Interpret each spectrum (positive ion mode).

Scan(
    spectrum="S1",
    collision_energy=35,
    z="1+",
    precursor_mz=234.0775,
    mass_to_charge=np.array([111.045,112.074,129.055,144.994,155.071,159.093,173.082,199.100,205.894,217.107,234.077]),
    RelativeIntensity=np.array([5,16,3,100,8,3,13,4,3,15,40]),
    ann=["C6H7O2+","C4H11NNaO+","","C3H6NaO3S+ (loss of C4H11NO)","","","","","","","C7H17NNaO4S+ (precursor)"]
)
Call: Tentatively C[N+](C)(CCO)CCCS(=O)(=O)[O-] (C7H17NO4S, [M+Na]+). Class: Organic sulfonic acids and derivatives. Elutes at 27.0 min.
Candidates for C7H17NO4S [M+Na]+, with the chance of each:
C[N+](C)(CCO)CCCS(=O)(=O)[O-]: 0.59
none of these: 0.41

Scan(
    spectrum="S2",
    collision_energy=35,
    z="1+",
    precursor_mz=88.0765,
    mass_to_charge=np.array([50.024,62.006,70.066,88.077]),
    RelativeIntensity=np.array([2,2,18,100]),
    ann=["","","C4H8N+ (loss of H2O)","C4H10NO+ (precursor)"]
)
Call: Likely formula C4H9NO ([M+H]+, ion C4H10NO+). This scan alone may not settle the call. Elutes at 27.0 min.
Candidates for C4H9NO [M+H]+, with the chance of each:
Dimethylacetamide, CC(=O)N(C)C: 0.12
1-hydroxy-2,2-dimethylaziridine, CC1(C)CN1O: 0.05
Isobutyramide, CC(C)C(N)=O: 0.05
none of these: 0.78

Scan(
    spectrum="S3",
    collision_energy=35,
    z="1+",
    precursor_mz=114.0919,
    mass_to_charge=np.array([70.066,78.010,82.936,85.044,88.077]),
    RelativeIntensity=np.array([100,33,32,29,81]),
    ann=["C4H8N+ (loss of C2H4O)","","","","C4H10NO+ (loss of C2H2)"]
)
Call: Likely formula C6H11NO ([M+H]+, ion C6H12NO+). Elutes at 27.1 min.
Candidates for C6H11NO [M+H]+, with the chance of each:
2,4,5-trimethyl-2,5-dihydro-1,3-oxazole, CC1=NC(C)OC1C: 0.26
none of these: 0.74

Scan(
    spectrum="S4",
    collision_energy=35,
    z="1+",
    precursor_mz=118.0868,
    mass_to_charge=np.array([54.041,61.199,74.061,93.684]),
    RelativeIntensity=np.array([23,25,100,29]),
    ann=["","","C3H8NO+ (loss of C2H4O)",""]
)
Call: Composition C5H12NO2+; not identified further. Elutes at 27.1 min.

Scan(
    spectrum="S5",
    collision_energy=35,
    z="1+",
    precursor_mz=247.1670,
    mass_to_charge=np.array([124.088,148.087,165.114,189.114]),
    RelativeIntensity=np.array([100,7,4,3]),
    ann=["C6H10N3+","C8H10N3+ (loss of C4H9N3)","C8H13N4+ (loss of C4H6N2)",""]
)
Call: Tentative composition C12H19N6+. Elutes at 27.1 min.

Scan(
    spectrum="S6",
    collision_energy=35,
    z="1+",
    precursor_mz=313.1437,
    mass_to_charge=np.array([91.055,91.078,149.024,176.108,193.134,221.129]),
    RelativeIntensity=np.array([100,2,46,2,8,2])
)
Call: Formula candidates: C14H22ClN4O2+ (81% of fragment height). Small ions: 91.055 C7H7+. Elutes at 27.1 min.

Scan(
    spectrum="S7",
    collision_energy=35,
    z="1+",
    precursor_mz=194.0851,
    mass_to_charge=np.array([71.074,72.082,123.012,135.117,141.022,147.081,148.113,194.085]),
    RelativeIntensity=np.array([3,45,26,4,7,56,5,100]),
    ann=["","C4H10N+","C3H7O3S+ (loss of C4H9N)","","","","","C7H16NO3S+ (precursor)"]
)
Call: Likely formula C7H17NO4S ([M+H-H2O]+, ion C7H16NO3S+). This scan alone may not settle the call. Elutes at 27.2 min.
Candidates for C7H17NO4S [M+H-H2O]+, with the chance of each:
3-[2-hydroxypropyl(methyl)amino]propane-1-sulfonic acid, CC(O)CN(C)CCCS(=O)(=O)O: 0.32
none of these: 0.68

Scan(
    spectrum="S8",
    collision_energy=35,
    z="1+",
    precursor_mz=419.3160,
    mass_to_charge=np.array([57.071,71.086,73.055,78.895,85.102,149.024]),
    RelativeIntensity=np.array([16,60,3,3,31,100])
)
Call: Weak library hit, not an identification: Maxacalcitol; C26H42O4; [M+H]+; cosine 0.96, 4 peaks. Formula candidates: C26H43O4+ (89% of fragment height). Assuming C26H43O4+: fragment formulas: 149.024 C8H5O3+, 85.102 C6H13+, 71.086 C5H11+, 57.071 C4H9+. Elutes at 27.2 min.

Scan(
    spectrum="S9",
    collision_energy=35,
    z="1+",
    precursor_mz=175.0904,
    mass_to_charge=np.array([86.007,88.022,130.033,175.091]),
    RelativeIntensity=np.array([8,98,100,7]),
    ann=["C3H4NS+ (loss of C4H11NO)","C3H6NS+ (loss of C4H9NO)","C5H8NOS+ (loss of C2H7N)","C7H15N2OS+ (precursor)"]
)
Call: Tentatively N,N-dimethylmorpholine-4-carbothioamide, CN(C)C(=S)N1CCOCC1 (C7H14N2OS, [M+H]+). Elutes at 27.3 min.
Candidates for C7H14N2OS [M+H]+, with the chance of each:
N,N-dimethylmorpholine-4-carbothioamide, CN(C)C(=S)N1CCOCC1: 0.59
none of these: 0.41

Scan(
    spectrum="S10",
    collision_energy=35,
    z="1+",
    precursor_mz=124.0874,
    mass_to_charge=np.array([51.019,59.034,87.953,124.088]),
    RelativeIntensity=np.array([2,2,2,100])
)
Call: Composition C6H10N3+; not identified further. This scan alone may not settle the call. Elutes at 27.3 min.

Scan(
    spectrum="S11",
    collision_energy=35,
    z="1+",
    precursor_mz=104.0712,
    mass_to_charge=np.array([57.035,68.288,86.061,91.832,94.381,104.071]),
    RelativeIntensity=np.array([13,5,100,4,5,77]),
    ann=["C3H5O+ (loss of CH5NO)","","C4H8NO+ (loss of H2O)","","","C4H10NO2+ (precursor)"]
)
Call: Composition C4H10NO2+; not identified further. Elutes at 27.3 min.

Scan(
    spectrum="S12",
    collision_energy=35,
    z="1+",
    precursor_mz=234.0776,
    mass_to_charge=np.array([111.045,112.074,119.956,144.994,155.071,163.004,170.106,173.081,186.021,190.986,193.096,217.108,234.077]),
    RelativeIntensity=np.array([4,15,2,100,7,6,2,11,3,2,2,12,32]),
    ann=["C6H7O2+","C4H11NNaO+","","C3H6NaO3S+ (loss of C4H11NO)","","C3H8NaO4S+ (loss of C4H9N)","","","","","","","C7H17NNaO4S+ (precursor)"]
)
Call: Tentatively C[N+](C)(CCO)CCCS(=O)(=O)[O-] (C7H17NO4S, [M+Na]+). Class: Organic sulfonic acids and derivatives. Elutes at 27.4 min.
Candidates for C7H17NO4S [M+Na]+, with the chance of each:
C[N+](C)(CCO)CCCS(=O)(=O)[O-]: 0.59
none of these: 0.41

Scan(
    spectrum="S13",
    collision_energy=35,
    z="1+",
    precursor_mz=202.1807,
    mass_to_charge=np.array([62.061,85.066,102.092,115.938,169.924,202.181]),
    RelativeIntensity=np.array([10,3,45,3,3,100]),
    ann=["C2H8NO+","C5H9O+","C5H12NO+","","","C11H24NO2+ (precursor)"]
)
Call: Likely 4-Hydroxy-1-(2-hydroxyethyl)-2,2,6,6-tetramethylpiperidine, CC1(C)CC(O)CC(C)(C)N1CCO (C11H23NO2, [M+H]+). Class: Piperidines. Elutes at 27.4 min.
Candidates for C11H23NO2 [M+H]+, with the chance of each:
4-Hydroxy-1-(2-hydroxyethyl)-2,2,6,6-tetramethylpiperidine, CC1(C)CC(O)CC(C)(C)N1CCO: 0.77
1-(2-hydroxyethyl)-2,2,5,6-tetramethylpiperidin-4-ol, CC1C(O)CC(C)(C)N(CCO)C1C: 0.04
1-(2-hydroxyethyl)-2,2,5,5-tetramethylpiperidin-4-ol, CC1(C)CN(CCO)C(C)(C)CC1O: 0.04
none of these: 0.15

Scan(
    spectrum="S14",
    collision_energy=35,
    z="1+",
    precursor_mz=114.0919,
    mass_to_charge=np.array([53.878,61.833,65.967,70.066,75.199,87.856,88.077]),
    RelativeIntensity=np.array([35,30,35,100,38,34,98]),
    ann=["","","","C4H8N+ (loss of C2H4O)","","","C4H10NO+ (loss of C2H2)"]
)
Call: Likely formula C6H11NO ([M+H]+, ion C6H12NO+). Elutes at 27.5 min.
Candidates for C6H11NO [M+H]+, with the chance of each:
2,4,5-trimethyl-2,5-dihydro-1,3-oxazole, CC1=NC(C)OC1C: 0.26
none of these: 0.74

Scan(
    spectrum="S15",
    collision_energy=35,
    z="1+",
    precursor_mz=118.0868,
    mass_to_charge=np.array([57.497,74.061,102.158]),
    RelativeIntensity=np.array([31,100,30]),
    ann=["","C3H8NO+ (loss of C2H4O)",""]
)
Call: Composition C5H12NO2+; not identified further. This scan alone may not settle the call. Elutes at 27.5 min.

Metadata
Source: Mus musculus
Instrument: Thermo Q Exactive Orbitrap
Study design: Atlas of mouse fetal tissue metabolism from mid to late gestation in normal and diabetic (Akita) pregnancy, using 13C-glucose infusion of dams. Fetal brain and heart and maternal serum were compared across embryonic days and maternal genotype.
This injection: time: embryonic day 10; material: fetal heart; treatment: 13C-glucose infusion of dam for 3 hours; genotype: Akita diabetic dam; health: diabetic pregnancy (hyperglycemic)
Title: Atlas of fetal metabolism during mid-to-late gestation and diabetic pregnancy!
